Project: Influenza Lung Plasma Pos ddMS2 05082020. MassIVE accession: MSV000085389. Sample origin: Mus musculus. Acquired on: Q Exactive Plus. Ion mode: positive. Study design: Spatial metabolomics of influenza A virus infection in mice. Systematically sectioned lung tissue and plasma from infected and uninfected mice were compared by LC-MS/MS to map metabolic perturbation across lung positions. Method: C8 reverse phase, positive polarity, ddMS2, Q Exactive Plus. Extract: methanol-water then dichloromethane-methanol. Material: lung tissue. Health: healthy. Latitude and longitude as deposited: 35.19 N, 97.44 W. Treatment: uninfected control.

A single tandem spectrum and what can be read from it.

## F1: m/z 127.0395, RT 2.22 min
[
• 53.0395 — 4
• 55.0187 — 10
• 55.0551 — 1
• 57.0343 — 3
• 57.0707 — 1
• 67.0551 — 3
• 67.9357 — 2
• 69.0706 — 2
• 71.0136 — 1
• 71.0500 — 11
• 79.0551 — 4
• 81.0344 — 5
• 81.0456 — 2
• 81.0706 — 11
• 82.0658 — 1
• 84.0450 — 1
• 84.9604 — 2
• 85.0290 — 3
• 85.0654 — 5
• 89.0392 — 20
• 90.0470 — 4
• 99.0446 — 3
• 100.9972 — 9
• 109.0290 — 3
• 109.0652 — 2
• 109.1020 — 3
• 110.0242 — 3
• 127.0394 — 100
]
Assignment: Best ion formula, uncertain: C6H7O3+.
